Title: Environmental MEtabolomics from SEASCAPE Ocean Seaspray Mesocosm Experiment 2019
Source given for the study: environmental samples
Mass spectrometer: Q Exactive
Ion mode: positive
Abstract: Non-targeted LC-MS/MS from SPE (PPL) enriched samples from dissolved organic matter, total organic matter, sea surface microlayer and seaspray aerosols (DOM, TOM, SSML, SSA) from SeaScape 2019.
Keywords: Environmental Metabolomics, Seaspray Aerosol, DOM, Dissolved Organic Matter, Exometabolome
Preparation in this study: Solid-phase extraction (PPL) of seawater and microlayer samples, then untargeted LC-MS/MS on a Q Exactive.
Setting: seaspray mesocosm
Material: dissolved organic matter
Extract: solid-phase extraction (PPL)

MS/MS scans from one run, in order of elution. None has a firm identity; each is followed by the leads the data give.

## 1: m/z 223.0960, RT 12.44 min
85.0281:21[C4H5O2+] 107.0851:29[C8H11+] 121.1008:34[C9H13+] 125.0958:20[C8H13O+ loss of C4H2O3] 135.0801:20[C9H11O+ loss of C3H4O3] 135.1165:34[C10H15+ loss of C2O4] 145.1009:29[C11H13+ loss of CH2O4] 149.0958:52[C10H13O+ loss of C2H2O3] 163.0752:12[C10H11O2+ loss of C2H4O2] 163.1115:100 165.0908:15[C10H13O2+ loss of C2H2O2] 167.0850:13 181.1220:40 191.1064:50 193.0652:12 195.0798:14 195.1160:23 203.0489:25 205.1218:15 208.0868:12 211.0539:13 217.0642:50
Identity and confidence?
Best ion formula, uncertain: C12H15O4+. A better scan would help confirm this.

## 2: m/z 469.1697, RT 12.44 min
99.0074:51[C4H3O3+] 121.0636:4 123.0796:4 133.0275:6[C8H5O2+] 143.1069:12[C8H15O2+] 145.1003:4[C11H13+] 147.0795:3 149.0232:69[C8H5O3+] 153.0147:4 157.0495:61[C7H9O4+] 159.1147:4 161.0959:3 189.0546:39[C11H9O3+] 193.0494:100[C10H9O4+] 207.0650:23[C11H11O4+] 233.0793:8 255.0857:41[C12H15O6+] 295.1172:55[C15H19O6+] 353.1533:4 407.1310:7 469.1682:13[C22H29O11+ (precursor)]
Which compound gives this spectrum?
Ion C22H29O11+, likely [M+H]+ of C22H28O11; structure open.

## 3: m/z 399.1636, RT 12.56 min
59.0489:39[C3H7O+] 109.0649:3 117.0543:23[C5H9O3+] 117.0908:4 133.1013:3 149.0231:93[C8H5O3+] 163.0388:100[C9H7O3+] 173.0956:3 175.0747:4 189.0544:38[C11H9O3+] 193.0493:37[C10H9O4+] 207.0649:65[C11H11O4+] 229.0863:3 234.0870:5 262.0812:14 279.1388:4 283.0806:36[C13H15O7+] 323.1125:23[C16H19O7+ loss of C3H8O2] 323.1490:12[C17H23O6+ loss of C2H4O3] 339.1566:4 353.1726:4 381.1677:3
What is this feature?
Best ion formula, uncertain: C19H27O9+.

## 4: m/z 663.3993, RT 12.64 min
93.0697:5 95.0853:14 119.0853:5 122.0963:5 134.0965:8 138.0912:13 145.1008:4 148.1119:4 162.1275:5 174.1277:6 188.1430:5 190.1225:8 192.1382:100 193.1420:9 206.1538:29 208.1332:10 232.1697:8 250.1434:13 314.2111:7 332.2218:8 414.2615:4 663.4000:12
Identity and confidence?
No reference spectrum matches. Formula candidates: C39H55N2O7+, score 0.28. By mass alone: 174.1277 C12H16N+, 138.0912 C8H12NO+, 134.0965 C9H12N+, 122.0963 C8H12N+, 95.0853 C7H11+, 93.0697 C7H9+.

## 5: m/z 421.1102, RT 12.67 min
69.0696:11[C5H9+] 123.0795:5[C8H11O+] 147.0798:5[C10H11O+] 149.0232:42[C8H5O3+] 151.0743:4[C9H11O2+] 169.0116:4 174.0663:5 193.0492:100[C10H9O4+] 207.0633:5[C9H12NaO4+] 217.0857:28[C13H13O3+] 231.1004:4[C14H15O3+] 245.1151:4[C13H18NaO3+] 255.0845:9[C10H16NaO6+] 261.1118:13[C15H17O4+] 279.1219:7[C15H19O5+] 283.1299:5 301.1431:4 305.0640:10 323.1476:5 325.1446:4 329.1370:6 421.1080:83[C18H22NaO10+ (precursor)]
Best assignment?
Ion C18H22NaO10+, likely [M+Na]+ of C18H22O10; structure open. This ion alone may not settle the call.

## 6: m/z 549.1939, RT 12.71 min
129.0520:4[C4H10NaO3+] 149.0231:3[C8H5O3+] 193.0484:9[C10H9O4+] 217.0854:6[C13H13O3+] 227.0522:24[C8H12NaO6+] 255.0859:4[C12H15O6+] 323.1483:13[C17H23O6+] 363.1417:5[C17H24NaO7+] 461.1432:6[C23H25O10+ loss of C2H9NaO2] 463.1172:10 491.1503:3 549.1919:100[C25H34NaO12+ (precursor)]
What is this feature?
Ion C25H34NaO12+, likely [M+Na]+ of C25H34O12; structure open.

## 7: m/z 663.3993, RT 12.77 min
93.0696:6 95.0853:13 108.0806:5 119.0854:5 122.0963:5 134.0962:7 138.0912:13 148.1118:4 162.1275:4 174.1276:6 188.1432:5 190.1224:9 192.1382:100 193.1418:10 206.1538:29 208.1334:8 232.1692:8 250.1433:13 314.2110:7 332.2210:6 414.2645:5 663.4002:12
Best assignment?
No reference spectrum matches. Formula candidates: C39H55N2O7+, score 0.30. By mass alone: 174.1276 C12H16N+, 138.0912 C8H12NO+, 134.0962 C9H12N+, 95.0853 C7H11+, 93.0696 C7H9+.

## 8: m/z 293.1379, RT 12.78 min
149.0231:49[C8H5O3+] 159.0807:11[C11H11O+] 173.0961:13[C12H13O+] 177.0537:8[C10H9O3+] 187.1120:15[C13H15O+] 189.0545:31[C11H9O3+] 191.1059:10[C12H15O2+] 201.0907:11[C13H13O2+ loss of C3H8O3] 205.1224:13[C13H17O2+ loss of C3H4O3] 207.0647:8[C11H11O4+ loss of C5H10O] 215.1062:14[C14H15O2+ loss of C2H6O3] 219.1001:13 219.1375:8[C14H19O2+ loss of C2H2O3] 233.0803:8[C13H13O4+ loss of C3H8O] 233.1161:36[C14H17O3+ loss of C2H4O2] 233.1532:9 247.1322:8[C15H19O3+ loss of CH2O2] 253.0708:22 253.1066:100[C13H17O5+ loss of C3H4] 261.1104:18 265.1208:11 293.1360:41[C16H21O5+ (precursor)]
Identity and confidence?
Best ion formula, uncertain: C16H21O5+. A better scan would help confirm this.

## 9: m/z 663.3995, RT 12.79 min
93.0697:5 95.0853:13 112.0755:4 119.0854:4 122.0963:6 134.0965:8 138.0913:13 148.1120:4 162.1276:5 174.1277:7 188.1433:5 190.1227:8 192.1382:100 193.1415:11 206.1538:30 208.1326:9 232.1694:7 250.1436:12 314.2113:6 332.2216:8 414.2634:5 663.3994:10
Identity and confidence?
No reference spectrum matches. Formula candidates: C39H55N2O7+, score 0.31. By mass alone: 174.1277 C12H16N+, 162.1276 C11H16N+, 138.0913 C8H12NO+, 134.0965 C9H12N+, 122.0963 C8H12N+, 95.0853 C7H11+, 93.0697 C7H9+.

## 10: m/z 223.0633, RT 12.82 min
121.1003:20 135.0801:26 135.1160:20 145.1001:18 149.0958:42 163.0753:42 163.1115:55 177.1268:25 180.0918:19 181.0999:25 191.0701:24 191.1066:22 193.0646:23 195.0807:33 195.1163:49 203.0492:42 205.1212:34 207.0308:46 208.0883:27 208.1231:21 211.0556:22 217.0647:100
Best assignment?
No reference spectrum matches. No formula scored well. By mass alone: 135.0801 C9H11O+.

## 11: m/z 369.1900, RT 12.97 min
135.0791:8 149.0231:43[C8H5O3+] 149.0949:7[C10H13O+] 157.1000:7[C12H13+] 167.0328:12[C8H7O4+] 189.0542:23[C11H9O3+] 207.0648:17[C11H11O4+] 217.0844:7 225.0896:7 249.1088:7 253.1059:97[C13H17O5+] 267.1352:9 281.1519:9 293.1378:100[C16H21O5+ loss of C3H8O2] 309.1467:10 351.2452:13
Identity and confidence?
Ion C19H29O7+, likely [M+H]+ of C19H28O7; structure open.

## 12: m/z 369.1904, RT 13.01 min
59.0489:3 147.0801:4 149.0230:40[C8H5O3+] 161.0950:3 167.0336:12[C8H7O4+] 189.0542:21[C11H9O3+] 207.0648:14[C11H11O4+] 231.1007:4 235.0958:4 253.1064:98[C13H17O5+] 281.1524:3 293.1378:100[C16H21O5+ loss of C3H8O2] 309.1473:6 351.1935:3 351.2495:5 351.7488:3
What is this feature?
Ion C19H29O7+, likely [M+H]+ of C19H28O7; structure open.

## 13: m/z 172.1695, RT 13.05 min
60.0442:1[C2H6NO+] 74.0962:1[C4H12N+ loss of C6H10O] 116.1069:13[C6H14NO+ (piece *N(CCCC)C(C)=O)] 130.1590:12[C8H20N+ loss of C2H2O] 172.1696:100[C10H22NO+ (precursor)]
Which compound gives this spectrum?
[M+H]+ of C10H21NO, probably N,N-Dibutylacetamide, CCCCN(CCCC)C(C)=O.
Chance of each structure for C10H21NO [M+H]+: N,N-Dibutylacetamide, CCCCN(CCCC)C(C)=O: 0.71; something else: 0.29

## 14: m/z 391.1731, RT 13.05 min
147.0803:3[C10H11O+] 149.0232:52[C8H5O3+] 189.0543:4[C11H9O3+] 201.1270:4[C14H17O+] 211.1113:3[C15H15O+] 215.1060:4[C14H15O2+] 225.1273:4[C16H17O+] 229.1219:3[C15H17O2+] 239.1067:4[C16H15O2+] 243.1370:4[C16H19O2+] 253.1216:4[C17H17O2+] 267.1378:3[C18H19O2+] 271.1318:4[C17H19O3+] 285.1481:3[C18H21O3+] 299.1257:3[C16H20NaO4+ loss of C3H8O3] 299.1635:3[C19H23O3+ loss of H5NaO4] 313.1444:4 331.1519:4[C17H24NaO5+ loss of C2H4O2] 359.1478:5 373.1642:3 373.2025:3 391.1723:100[C19H28NaO7+ (precursor)]
Identity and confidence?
Best ion formula, uncertain: C19H28NaO7+. A better scan would help confirm this.

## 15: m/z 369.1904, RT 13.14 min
59.0490:13[C3H7O+] 69.0699:2 117.0544:9[C5H9O3+] 149.0233:58[C8H5O3+] 163.0389:17[C9H7O3+] 167.0339:23[C8H7O4+] 173.0964:2 185.0450:2 189.0547:18[C11H9O3+] 189.0906:2 193.0496:14[C10H9O4+] 207.0653:19[C11H11O4+] 213.1272:2 217.0860:3 235.0953:5[C13H15O4+] 239.1074:2 253.1070:100[C13H17O5+] 279.1223:9[C15H19O5+ loss of C4H10O2] 283.0807:5[C13H15O7+ loss of C6H14] 293.1384:76[C16H21O5+ loss of C3H8O2] 307.1187:4
Annotation?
Ion C19H29O7+, likely [M+H]+ of C19H28O7; structure open.

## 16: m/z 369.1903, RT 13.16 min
59.0489:19[C3H7O+] 69.0696:3 79.0540:2 117.0544:12[C5H9O3+] 149.0231:56[C8H5O3+] 163.0387:28[C9H7O3+] 167.0336:25[C8H7O4+] 189.0542:14[C11H9O3+] 193.0492:20[C10H9O4+] 207.0648:18[C11H11O4+] 235.0954:4 253.1066:100[C13H17O5+] 279.1221:14[C15H19O5+ loss of C4H10O2] 283.0801:6[C13H15O7+ loss of C6H14] 293.1379:59[C16H21O5+ loss of C3H8O2] 307.1172:2
Identity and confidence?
Ion C19H29O7+, likely [M+H]+ of C19H28O7; structure open.

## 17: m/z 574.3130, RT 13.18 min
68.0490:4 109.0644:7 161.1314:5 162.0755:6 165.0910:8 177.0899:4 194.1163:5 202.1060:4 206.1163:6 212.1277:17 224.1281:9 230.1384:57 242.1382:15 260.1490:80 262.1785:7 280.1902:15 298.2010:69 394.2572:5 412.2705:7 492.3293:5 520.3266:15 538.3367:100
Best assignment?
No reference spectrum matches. No formula scored well. Mass differences fit HCl to 538.3367. By mass alone: 165.0910 C10H13O2+, 109.0644 C7H9O+.

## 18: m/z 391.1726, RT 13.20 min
139.0731:3[C6H12NaO2+] 149.0233:15[C8H5O3+] 161.0965:2[C11H13O+] 173.0956:2[C12H13O+] 211.1119:2[C15H15O+] 227.1059:2 229.1225:2[C15H17O2+] 239.1057:2[C16H15O2+] 243.1378:2[C16H19O2+] 253.1227:2[C17H17O2+] 257.1162:2[C16H17O3+] 271.0949:2 271.1329:2[C17H19O3+] 275.0893:2[C13H16NaO5+] 285.1488:1[C18H21O3+] 299.1285:2 305.0658:3 305.0973:3 313.1445:2 331.1549:1 359.1494:2 391.1733:100[C19H28NaO7+ (precursor)]
What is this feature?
Best ion formula, uncertain: C19H28NaO7+. A better scan would help confirm this.

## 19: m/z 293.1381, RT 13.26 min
149.0231:36[C8H5O3+] 167.0334:6[C8H7O4+] 189.0543:29[C11H9O3+] 207.0643:3 233.1154:2 235.0956:2 253.1067:100[C13H17O5+ loss of C3H4] 293.1368:35[C16H21O5+ (precursor)]
Annotation?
Best ion formula, uncertain: C16H21O5+.

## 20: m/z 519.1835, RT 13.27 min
97.0644:5[C6H9O+] 100.0754:15 107.0850:5[C8H11+] 117.1013:6 140.0697:8 149.0232:100[C8H5O3+] 161.0949:4 165.0911:4[C10H13O2+] 189.0541:25[C11H9O3+] 193.0493:31[C10H9O4+] 207.0651:50[C11H11O4+] 255.0851:34[C12H15O6+] 293.1374:5[C16H21O5+] 295.1175:34[C15H19O6+] 305.0998:8[C14H18NaO6+] 341.0643:8 353.1564:5[C16H26NaO7+] 403.0981:14 447.2935:20 461.1347:5 475.3648:4 500.2974:5
What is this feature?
Ion C24H32NaO11+, likely [M+Na]+ of C24H32O11; structure open. Likely class: Carboxylic acids and derivatives. A better scan would help confirm this.

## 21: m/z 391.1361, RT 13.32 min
119.0855:2[C9H11+] 133.1012:2[C10H13+] 135.0810:3[C9H11O+] 149.0231:27[C8H5O3+] 149.0955:2[C10H13O+] 161.0961:3[C11H13O+] 177.0913:3[C11H13O2+] 201.0924:2 211.1135:3 211.1489:2 213.1276:2[C15H17O+] 253.1229:3[C17H17O2+] 257.1172:3[C16H17O3+] 271.1338:3 285.1484:3 299.1289:3 305.0632:6[C13H14NaO7+ loss of C5H10O] 313.1431:4 331.1557:3 359.1493:3 373.2002:3 391.1351:100[C18H24NaO8+ (precursor)]
Annotation?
Best ion formula, uncertain: C18H24NaO8+.

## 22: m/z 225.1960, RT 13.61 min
61.0394:1 83.0852:2[C6H11+ (piece *C1CCCCC1)] 100.1118:25[C6H14N+ (piece *NC1CCCCC1)] 143.1177:8[C7H15N2O+ (piece *NC(=O)NC1CCCCC1)] 169.1013:1 183.1159:1 197.0960:1 197.1322:1 205.0646:1 210.1032:1 219.0808:1 225.1959:100[C13H25N2O+ (precursor)]
Identity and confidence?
[M+H]+ of C13H24N2O, probably Dicyclohexylurea, O=C(NC1CCCCC1)NC1CCCCC1. Likely class: Organic carbonic acids and derivatives.
Chance of each structure for C13H24N2O [M+H]+: Dicyclohexylurea, O=C(NC1CCCCC1)NC1CCCCC1: 0.85; something else: 0.15
